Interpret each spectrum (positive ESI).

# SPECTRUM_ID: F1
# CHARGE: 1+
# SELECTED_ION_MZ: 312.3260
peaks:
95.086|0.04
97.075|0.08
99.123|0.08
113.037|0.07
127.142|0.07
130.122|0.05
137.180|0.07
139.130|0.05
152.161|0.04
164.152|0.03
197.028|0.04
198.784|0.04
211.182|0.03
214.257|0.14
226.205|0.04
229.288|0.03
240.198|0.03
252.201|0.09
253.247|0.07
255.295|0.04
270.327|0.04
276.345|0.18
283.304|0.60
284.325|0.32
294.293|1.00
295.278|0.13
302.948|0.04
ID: Ion formula probably C20H42NO+. Retention 30.3 min.

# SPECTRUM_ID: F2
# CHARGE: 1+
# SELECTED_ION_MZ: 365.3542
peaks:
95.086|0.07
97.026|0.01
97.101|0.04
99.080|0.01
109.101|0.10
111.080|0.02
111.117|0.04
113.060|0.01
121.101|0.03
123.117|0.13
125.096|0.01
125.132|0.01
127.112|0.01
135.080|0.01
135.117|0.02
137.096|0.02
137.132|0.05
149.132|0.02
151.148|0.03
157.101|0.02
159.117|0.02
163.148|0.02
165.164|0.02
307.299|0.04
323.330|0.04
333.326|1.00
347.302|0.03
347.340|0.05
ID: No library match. Tentative formulas, best first: C23H45N2O+, score 0.60. If right, neutral C23H44N2O, [M+H]+. Under C23H45N2O+: main product ions: 347.340 C23H43N2+, 333.326 C22H41N2+, 323.330 C22H43O+, 307.299 C21H39O+, 137.132 C10H17+, 123.117 C9H15+, 109.101 C8H13+, 95.086 C7H11+. Retention 30.4 min.

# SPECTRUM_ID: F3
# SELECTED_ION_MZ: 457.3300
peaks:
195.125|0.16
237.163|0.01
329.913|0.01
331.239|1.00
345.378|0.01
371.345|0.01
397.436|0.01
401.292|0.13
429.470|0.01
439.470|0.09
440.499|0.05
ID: Ion formula probably C29H45O4+. This scan alone may not settle the call. Some main peaks are unassigned, so the spectrum may be mixed. Retention 30.4 min.

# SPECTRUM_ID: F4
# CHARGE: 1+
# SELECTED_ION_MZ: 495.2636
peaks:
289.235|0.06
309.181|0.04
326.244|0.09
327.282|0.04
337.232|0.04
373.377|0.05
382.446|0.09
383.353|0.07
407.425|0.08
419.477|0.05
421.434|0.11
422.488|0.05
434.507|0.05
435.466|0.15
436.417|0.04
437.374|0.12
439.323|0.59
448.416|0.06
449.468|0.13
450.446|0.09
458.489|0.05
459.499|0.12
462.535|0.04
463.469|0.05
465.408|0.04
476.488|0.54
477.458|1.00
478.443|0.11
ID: Ion formula probably C28H41NaO4P+. This ion alone may not settle the call. Retention 30.5 min.

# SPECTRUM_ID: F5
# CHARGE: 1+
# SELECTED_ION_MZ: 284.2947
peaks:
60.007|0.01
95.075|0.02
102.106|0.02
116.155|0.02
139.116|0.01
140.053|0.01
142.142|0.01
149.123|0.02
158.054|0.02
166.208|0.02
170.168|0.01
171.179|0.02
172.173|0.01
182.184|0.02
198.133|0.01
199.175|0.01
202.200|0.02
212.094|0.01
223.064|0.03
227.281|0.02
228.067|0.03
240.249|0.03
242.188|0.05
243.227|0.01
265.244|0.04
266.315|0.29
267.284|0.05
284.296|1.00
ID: Ion formula probably C18H38NO+. Retention 30.5 min.

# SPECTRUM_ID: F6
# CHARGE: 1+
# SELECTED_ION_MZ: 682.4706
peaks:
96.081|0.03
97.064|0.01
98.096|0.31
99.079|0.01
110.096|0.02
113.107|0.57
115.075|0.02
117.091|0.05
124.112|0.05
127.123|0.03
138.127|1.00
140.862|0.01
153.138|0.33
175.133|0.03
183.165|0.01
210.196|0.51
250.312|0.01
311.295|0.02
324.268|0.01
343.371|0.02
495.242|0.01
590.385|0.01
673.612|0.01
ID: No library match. No confident formula. By mass alone: 153.138 C9H17N2+, 138.127 C9H16N+, 113.107 C6H13N2+, 98.096 C6H12N+. Retention 30.5 min.

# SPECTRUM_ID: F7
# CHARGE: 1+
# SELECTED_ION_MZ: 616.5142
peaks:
293.303|0.06
320.269|0.03
350.358|0.04
365.397|0.03
420.383|0.03
422.394|0.03
432.520|0.20
445.394|0.03
461.462|0.03
462.467|0.49 C31H60NO+ (C4H10O6 lost)
474.448|0.03
477.548|0.05
478.550|0.09
488.487|0.03
503.478|0.15
504.461|1.00 C29H62NO5+ (C6H8O2 lost)
505.407|0.05 C28H57O7+ (C7H13N lost)
514.612|0.03
529.601|0.03
530.543|0.08
544.530|0.18 C33H70NO4+ (C2O3 lost)
557.575|0.08
558.535|0.04
571.542|0.09
586.602|0.47
598.657|0.05
599.620|0.05
601.558|0.46
ID: Ion formula probably C35H70NO7+. Retention 30.5 min.

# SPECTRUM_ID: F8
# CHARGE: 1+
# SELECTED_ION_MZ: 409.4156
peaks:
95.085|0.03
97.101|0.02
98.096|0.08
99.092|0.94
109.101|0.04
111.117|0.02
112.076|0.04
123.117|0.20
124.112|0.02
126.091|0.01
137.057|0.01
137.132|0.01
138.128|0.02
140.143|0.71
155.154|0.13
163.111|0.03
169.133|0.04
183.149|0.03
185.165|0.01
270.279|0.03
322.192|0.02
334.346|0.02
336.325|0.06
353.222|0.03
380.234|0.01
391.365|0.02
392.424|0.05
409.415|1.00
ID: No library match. Tentative formulas, best first: C26H53N2O+, score 0.36. By mass alone: 155.154 C9H19N2+, 140.143 C9H18N+, 123.117 C9H15+, 99.092 C5H11N2+, 98.096 C6H12N+. Retention 30.5 min.

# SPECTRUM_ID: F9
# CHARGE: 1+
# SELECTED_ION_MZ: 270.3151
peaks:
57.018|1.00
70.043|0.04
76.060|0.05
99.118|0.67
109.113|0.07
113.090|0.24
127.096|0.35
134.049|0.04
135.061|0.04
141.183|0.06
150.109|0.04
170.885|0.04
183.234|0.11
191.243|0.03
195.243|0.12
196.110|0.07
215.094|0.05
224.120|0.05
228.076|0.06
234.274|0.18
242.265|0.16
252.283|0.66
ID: The ion is C18H40N+. Some main peaks are unassigned, so the spectrum may be mixed. Retention 30.6 min.

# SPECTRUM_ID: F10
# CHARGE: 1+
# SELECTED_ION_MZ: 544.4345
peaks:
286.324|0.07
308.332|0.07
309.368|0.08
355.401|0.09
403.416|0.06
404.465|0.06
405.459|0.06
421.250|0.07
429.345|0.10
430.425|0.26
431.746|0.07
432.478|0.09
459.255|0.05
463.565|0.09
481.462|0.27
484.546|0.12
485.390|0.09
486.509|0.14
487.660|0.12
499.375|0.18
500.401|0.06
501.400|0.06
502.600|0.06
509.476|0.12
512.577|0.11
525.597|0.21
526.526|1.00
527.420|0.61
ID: Ion formula probably C34H58NO4+. This scan alone may not settle the call. Some main peaks are unassigned, so the spectrum may be mixed. Retention 30.6 min.

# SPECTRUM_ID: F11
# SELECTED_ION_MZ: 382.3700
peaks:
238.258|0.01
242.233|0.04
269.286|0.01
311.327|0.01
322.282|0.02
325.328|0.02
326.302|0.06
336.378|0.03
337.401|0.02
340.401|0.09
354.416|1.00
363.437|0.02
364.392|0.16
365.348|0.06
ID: The ion is C24H48NO2+. This scan alone may not settle the call. Some main peaks are unassigned, so the spectrum may be mixed. Retention 30.7 min.

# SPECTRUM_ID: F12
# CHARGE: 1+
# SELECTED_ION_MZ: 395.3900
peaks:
95.086|0.45 C7H11+
97.101|0.58 C7H13+
107.085|0.03
109.101|1.00 C8H13+
111.117|0.56 C8H15+
121.101|0.06 C9H13+
123.117|0.64 C9H15+
125.096|0.03
125.132|0.20 C9H17+
127.112|0.15 C8H15O+
135.116|0.06 C10H15+
137.132|0.41 C10H17+
139.148|0.05 C10H19+
149.132|0.19 C11H17+
151.148|0.54 C11H19+
163.148|0.06 C12H19+
165.164|0.19 C12H21+
177.164|0.06 C13H21+
179.179|0.10 C13H23+
191.179|0.19 C14H23+
193.195|0.11 C14H25+
205.195|0.03
219.210|0.03
233.226|0.07
235.242|0.04
339.245|0.03
377.344|0.03
395.389|0.07 C26H51O2+ precursor
ID: Ion C26H51O2+, likely [M+H]+ of C26H50O2; structure open. Retention 30.8 min.

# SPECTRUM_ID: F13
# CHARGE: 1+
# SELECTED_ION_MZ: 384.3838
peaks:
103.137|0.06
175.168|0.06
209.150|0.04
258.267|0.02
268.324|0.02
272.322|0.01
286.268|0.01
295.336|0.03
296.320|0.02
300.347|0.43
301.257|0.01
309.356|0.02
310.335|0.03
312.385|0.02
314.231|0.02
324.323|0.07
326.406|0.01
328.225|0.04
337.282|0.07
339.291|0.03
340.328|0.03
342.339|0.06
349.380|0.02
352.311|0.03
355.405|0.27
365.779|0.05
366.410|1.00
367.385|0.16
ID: Ion formula probably C24H50NO2+. Some main peaks are unassigned, so the spectrum may be mixed. Retention 30.8 min.

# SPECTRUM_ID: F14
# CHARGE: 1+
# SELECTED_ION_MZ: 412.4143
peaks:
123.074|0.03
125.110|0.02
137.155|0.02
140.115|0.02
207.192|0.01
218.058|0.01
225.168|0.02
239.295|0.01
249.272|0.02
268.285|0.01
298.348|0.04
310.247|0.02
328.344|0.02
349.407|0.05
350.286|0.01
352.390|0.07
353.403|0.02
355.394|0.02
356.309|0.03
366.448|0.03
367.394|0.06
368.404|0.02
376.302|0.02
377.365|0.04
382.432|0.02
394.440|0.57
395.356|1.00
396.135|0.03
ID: Ion formula probably C26H54NO2+. This scan alone may not settle the call. Some main peaks are unassigned, so the spectrum may be mixed. Retention 30.9 min.

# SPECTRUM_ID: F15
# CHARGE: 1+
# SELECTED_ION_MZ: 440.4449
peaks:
99.105|0.12
138.131|0.02
140.113|0.04
155.124|0.06
156.166|0.03
187.213|0.02
266.315|0.02
325.311|0.03
326.275|0.06
338.321|0.02
352.417|0.04
366.397|0.02
376.694|0.02
380.289|0.05
381.347|0.09
382.333|0.49
383.234|0.04
384.289|0.09
395.424|1.00 C27H55O+ (CH3NO lost)
396.273|0.03
398.402|0.02
404.480|0.07
405.419|0.03
410.492|0.02
421.745|0.05
422.410|0.48
423.351|0.26
440.441|0.26 C28H58NO2+ precursor
ID: Ion formula probably C28H58NO2+. Retention 30.9 min.

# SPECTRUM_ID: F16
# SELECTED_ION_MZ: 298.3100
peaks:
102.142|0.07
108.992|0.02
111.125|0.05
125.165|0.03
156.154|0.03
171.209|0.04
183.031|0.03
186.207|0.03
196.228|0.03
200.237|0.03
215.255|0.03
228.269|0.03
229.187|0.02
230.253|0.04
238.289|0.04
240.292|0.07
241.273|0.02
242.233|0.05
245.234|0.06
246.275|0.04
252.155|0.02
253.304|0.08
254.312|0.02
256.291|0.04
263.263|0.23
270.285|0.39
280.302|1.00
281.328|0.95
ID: Ion formula probably C19H40NO+. This scan alone may not settle the call. Retention 31.0 min.

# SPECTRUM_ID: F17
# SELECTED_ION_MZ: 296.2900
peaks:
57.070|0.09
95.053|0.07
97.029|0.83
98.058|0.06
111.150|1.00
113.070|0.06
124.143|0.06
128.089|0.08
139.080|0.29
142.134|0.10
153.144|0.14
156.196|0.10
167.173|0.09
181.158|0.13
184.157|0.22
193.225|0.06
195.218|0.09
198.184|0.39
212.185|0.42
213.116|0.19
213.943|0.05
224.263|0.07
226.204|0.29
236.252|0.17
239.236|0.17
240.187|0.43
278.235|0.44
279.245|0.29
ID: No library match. No confident formula. By mass alone: 57.070 C4H9+. Retention 31.0 min.

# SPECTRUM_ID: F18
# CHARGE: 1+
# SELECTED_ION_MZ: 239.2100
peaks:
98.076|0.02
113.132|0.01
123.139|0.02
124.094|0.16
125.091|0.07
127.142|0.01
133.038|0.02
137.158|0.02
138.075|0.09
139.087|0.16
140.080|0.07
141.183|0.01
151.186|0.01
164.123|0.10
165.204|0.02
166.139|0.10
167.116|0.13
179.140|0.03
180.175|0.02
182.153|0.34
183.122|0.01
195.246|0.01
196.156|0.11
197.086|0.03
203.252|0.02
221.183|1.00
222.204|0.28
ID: The ion is C14H27N2O+. This scan alone may not settle the call. Some main peaks are unassigned, so the spectrum may be mixed. Retention 31.0 min.

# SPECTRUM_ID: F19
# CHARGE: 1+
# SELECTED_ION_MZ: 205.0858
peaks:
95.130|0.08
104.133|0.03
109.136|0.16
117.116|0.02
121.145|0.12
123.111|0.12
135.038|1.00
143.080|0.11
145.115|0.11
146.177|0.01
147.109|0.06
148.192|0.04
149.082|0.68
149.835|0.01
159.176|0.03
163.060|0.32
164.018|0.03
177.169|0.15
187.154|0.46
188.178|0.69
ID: Ion formula probably C12H13O3+. This scan alone may not settle the call. Some main peaks are unassigned, so the spectrum may be mixed. Retention 31.1 min.

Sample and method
Organism or sample type: Homo sapiens
Instrument: LTQ Orbitrap Velos
This injection: material: primary human airway epithelial cells; method: lipidomics LC-MS/MS positive mode, HSS T3 column, LTQ Orbitrap Velos; time: 36 h; treatment: mock infection
Data set: Primary human airway epithelial cells lipidome response to an icMERS coronavirus MHAE003
